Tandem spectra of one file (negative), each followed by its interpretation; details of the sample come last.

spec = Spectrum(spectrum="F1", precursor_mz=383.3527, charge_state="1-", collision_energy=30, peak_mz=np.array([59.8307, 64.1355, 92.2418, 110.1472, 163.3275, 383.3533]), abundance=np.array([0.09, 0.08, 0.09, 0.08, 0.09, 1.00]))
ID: The ion is C24H47O3-. A better scan would help confirm this. The spectrum may be mixed. RT 7.3 min.

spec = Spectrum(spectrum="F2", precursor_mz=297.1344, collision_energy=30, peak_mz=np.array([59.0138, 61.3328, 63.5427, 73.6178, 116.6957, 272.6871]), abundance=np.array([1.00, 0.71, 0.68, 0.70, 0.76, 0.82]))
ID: Best ion formula, uncertain: C15H21O6-. A better scan would help confirm this. The spectrum may be mixed. RT 7.3 min.

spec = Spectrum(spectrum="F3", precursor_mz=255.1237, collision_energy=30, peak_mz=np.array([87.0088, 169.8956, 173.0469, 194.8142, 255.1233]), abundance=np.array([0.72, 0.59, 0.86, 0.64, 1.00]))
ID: The ion is C13H19O5-. A better scan would help confirm this. The spectrum may be mixed. RT 7.3 min.

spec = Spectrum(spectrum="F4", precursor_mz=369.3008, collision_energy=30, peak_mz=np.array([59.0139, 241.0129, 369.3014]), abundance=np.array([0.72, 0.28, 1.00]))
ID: The ion is C22H41O4-. A better scan would help confirm this. Confidence 0.91. The spectrum may be mixed. RT 7.3 min.
Fragment ions: m/z 59.0139 C2H3O2- | m/z 369.3014 C22H41O4- (precursor)

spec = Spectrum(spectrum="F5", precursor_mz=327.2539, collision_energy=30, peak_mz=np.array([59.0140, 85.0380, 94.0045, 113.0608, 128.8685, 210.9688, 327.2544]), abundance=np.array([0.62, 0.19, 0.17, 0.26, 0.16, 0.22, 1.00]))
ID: Best ion formula, uncertain: C19H35O4-. Confidence 0.75. The spectrum may be mixed. RT 7.3 min.
Fragment ions: m/z 59.0140 C2H3O2- | m/z 113.0608 C6H9O2- | m/z 327.2544 C19H35O4- (precursor)

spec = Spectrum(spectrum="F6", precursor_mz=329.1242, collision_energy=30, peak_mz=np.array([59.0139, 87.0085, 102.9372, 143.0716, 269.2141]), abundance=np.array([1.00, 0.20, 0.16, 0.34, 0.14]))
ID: Best ion formula, uncertain: C15H21O8-. A better scan would help confirm this. Confidence 0.83. The spectrum may be mixed. RT 7.3 min.
Fragment ions: m/z 59.0139 C2H3O2- | m/z 87.0085 C3H3O3- | m/z 143.0716 C7H11O3-

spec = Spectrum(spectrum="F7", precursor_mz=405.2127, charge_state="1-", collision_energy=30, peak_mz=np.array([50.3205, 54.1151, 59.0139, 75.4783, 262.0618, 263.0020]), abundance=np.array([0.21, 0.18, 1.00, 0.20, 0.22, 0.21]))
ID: Best ion formula, uncertain: C19H33O9-. Much of the strong signal is not assigned to this ion. The spectrum may be mixed. RT 7.3 min.

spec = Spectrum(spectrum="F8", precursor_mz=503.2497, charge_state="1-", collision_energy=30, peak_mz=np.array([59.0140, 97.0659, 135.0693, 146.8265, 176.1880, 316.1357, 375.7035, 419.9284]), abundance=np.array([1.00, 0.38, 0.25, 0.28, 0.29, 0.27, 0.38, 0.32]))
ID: Best ion formula, uncertain: C24H39O11-. This ion alone may not settle the call. The spectrum may be mixed. RT 7.3 min.

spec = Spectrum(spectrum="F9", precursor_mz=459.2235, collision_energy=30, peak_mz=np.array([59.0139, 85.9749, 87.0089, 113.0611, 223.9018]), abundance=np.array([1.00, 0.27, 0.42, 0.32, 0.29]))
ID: The ion is C22H35O10-. A better scan would help confirm this. Confidence 0.91. The spectrum may be mixed. RT 7.3 min.
Fragment ions: m/z 59.0139 C2H3O2- | m/z 87.0089 C3H3O3- | m/z 113.0611 C6H9O2-

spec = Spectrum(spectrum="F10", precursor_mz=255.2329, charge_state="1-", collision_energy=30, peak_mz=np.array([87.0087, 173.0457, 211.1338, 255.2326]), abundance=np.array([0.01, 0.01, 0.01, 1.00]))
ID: Best ion formula, uncertain: C16H31O2-. A better scan would help confirm this. RT 7.3 min.

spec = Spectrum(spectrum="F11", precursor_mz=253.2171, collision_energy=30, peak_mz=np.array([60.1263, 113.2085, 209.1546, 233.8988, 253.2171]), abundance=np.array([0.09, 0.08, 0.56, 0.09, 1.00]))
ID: The ion is C16H29O2-. A better scan would help confirm this. Confidence 0.98. The spectrum may be mixed. RT 7.3 min.
Fragment ions: m/z 209.1546 C13H21O2- | m/z 253.2171 C16H29O2- (precursor)

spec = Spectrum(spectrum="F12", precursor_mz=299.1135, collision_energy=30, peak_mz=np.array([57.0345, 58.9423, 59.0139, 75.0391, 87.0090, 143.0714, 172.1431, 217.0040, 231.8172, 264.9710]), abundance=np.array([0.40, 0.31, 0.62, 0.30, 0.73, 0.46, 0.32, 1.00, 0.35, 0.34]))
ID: Best ion formula, uncertain: C14H19O7-. A better scan would help confirm this. The spectrum may be mixed. RT 7.3 min.

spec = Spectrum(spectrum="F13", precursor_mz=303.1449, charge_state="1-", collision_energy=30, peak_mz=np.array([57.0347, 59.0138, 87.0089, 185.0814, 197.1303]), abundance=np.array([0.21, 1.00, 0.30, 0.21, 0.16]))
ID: The ion is C14H23O7-. A better scan would help confirm this. Confidence 0.96. The spectrum may be mixed. RT 7.3 min.
Fragment ions: m/z 57.0347 C3H5O- | m/z 59.0138 C2H3O2- | m/z 87.0089 C3H3O3- | m/z 185.0814 C9H13O4-

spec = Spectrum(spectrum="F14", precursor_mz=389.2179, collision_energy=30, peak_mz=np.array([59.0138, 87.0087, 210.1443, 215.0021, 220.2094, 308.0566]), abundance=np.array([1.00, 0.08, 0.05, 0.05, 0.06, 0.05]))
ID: Best ion formula, uncertain: C19H33O8-. Confidence 0.56. The spectrum may be mixed. RT 7.3 min.
Fragment ions: m/z 59.0138 C2H3O2- | m/z 87.0087 C3H3O3-

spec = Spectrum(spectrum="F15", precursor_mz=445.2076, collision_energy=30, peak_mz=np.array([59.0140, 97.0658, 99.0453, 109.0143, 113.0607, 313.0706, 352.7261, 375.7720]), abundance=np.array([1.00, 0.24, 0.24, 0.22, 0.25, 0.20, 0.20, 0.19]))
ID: Best ion formula, uncertain: C21H33O10-. Confidence 0.65. The spectrum may be mixed. RT 7.3 min.
Fragment ions: m/z 59.0140 C2H3O2- | m/z 97.0658 C6H9O- | m/z 99.0453 C5H7O2- | m/z 109.0143 C2H5O5- | m/z 113.0607 C6H9O2-

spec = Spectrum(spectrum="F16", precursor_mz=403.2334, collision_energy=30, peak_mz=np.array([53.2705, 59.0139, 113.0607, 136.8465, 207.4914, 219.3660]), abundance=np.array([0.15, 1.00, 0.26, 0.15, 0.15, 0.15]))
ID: The ion is C20H35O8-. Confidence 0.98. The spectrum may be mixed. RT 7.3 min.
Fragment ions: m/z 59.0139 C2H3O2- | m/z 113.0607 C6H9O2-

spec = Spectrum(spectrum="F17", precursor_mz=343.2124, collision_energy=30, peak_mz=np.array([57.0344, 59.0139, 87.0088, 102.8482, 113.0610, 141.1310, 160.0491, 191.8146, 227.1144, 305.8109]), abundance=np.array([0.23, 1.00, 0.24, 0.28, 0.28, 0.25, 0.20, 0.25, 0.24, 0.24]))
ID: The ion is C18H31O6-. A better scan would help confirm this. Confidence 0.90. The spectrum may be mixed. RT 7.3 min.
Fragment ions: m/z 57.0344 C3H5O- | m/z 59.0139 C2H3O2- | m/z 87.0088 C3H3O3- | m/z 113.0610 C6H9O2-

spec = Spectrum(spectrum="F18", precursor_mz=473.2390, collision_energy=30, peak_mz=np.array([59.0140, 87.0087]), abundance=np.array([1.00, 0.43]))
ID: Best ion formula, uncertain: C23H37O10-. This ion alone may not settle the call. Confidence 0.87. The spectrum may be mixed. RT 7.3 min.
Fragment ions: m/z 59.0140 C2H3O2- | m/z 87.0087 C3H3O3-

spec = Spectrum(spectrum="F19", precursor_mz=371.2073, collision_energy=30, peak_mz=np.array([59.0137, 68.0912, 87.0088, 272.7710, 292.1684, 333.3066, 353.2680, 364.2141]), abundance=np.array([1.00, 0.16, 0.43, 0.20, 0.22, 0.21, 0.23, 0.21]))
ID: The ion is C19H31O7-. A better scan would help confirm this. Confidence 0.92. The spectrum may be mixed. RT 7.3 min.
Fragment ions: m/z 59.0137 C2H3O2- | m/z 87.0088 C3H3O3- | m/z 292.1684 C17H24O4-•

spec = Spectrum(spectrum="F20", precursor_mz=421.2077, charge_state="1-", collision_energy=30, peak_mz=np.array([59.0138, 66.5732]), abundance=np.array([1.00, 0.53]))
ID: Best ion formula, uncertain: C19H33O10-. A better scan would help confirm this. Confidence 0.89. RT 7.3 min.
Fragment ions: m/z 59.0138 C2H3O2-

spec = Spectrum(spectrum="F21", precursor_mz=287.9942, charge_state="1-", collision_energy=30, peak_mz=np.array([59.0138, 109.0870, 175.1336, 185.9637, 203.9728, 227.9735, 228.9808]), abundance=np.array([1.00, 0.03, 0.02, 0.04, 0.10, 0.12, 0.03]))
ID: Losses from the precursor: C2H4O2 to 227.9735. Tentative formulas, best first: C8H8N3O5P2- 0.55. The first would be C8H9N3O5P2 as [M-H]-. Under C8H8N3O5P2-: fragments: 227.9735 C6H4N3O3P2-, 203.9728 C4H4N3O3P2-, 59.0138 C2H3O2-. RT 7.4 min.

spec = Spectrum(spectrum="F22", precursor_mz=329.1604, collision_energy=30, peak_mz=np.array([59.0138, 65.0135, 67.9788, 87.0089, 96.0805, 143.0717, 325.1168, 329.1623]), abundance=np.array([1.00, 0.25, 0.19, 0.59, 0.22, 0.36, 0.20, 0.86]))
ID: Best ion formula, uncertain: C16H25O7-. A better scan would help confirm this. Confidence 0.74. RT 7.4 min.
Fragment ions: m/z 59.0138 C2H3O2- | m/z 87.0089 C3H3O3- | m/z 143.0717 C7H11O3- | m/z 329.1623 C16H25O7- (precursor)

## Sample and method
Source: Caenorhabditis elegans
Mass spectrometer: Thermo Orbitrap ID-X Tribrid
Medium: NGM plates with OP50, 51 mM NaCl
Material: whole worms (day 1 adults)
Genotype: osm-8(dr170) mutant
Time: day 1 adult
Method: negative mode lipidomics, C18
Sample: sample source: C.Elegans tissue
Study: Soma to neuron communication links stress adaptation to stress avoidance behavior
